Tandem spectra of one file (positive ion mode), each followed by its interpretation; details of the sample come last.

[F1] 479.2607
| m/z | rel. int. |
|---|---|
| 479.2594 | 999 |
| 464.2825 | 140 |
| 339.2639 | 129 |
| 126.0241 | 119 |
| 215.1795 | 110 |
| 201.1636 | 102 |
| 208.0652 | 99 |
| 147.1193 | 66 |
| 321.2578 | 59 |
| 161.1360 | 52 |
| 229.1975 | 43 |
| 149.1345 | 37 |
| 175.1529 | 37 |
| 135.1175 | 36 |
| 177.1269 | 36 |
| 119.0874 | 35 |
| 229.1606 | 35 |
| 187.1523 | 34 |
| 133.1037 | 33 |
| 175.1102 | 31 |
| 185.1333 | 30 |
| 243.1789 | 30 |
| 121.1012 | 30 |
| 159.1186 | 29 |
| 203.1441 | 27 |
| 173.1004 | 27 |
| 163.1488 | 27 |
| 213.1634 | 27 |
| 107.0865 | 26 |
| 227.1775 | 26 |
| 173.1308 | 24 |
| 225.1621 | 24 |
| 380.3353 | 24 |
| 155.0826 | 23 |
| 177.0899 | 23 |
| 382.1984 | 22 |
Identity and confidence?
Tentative composition C26H40NO5S+. The selected precursor is its M+1 isotope peak. tR 284 s.

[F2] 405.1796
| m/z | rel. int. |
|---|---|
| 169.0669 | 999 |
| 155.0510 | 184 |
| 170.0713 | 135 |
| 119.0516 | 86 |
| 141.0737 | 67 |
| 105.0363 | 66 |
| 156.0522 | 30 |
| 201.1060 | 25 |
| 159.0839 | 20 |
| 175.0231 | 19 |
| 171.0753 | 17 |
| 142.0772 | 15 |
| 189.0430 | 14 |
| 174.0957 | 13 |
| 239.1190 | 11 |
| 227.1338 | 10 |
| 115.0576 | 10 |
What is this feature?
Tentative composition C22H26N2NaO4+. Another ion of the same compound would help confirm this. Some main peaks are unassigned, so the spectrum may be mixed. tR 288 s.

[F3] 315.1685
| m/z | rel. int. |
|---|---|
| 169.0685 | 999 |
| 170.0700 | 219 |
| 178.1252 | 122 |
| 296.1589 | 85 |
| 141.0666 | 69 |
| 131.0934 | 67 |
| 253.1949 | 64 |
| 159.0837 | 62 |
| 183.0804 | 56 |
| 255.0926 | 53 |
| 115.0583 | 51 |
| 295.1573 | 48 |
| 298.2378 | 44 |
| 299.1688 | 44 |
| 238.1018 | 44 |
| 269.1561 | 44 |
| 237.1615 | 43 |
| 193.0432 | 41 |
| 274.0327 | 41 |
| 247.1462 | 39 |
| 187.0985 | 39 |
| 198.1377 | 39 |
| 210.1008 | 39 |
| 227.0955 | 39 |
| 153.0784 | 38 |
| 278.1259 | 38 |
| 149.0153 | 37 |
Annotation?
Tentative composition C16H24N2NaO3+. Another ion of the same compound would help confirm this. Some main peaks are unassigned, so the spectrum may be mixed. tR 207 s.

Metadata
Source given for the study: animalia
Acquired on: maXis
Preparation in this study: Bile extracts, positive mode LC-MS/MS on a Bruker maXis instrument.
Method: positive mode LC-MS/MS, maXis
Material: bile
Data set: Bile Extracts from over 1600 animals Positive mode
Keywords: Bile Acids, Animals, Bile Salts
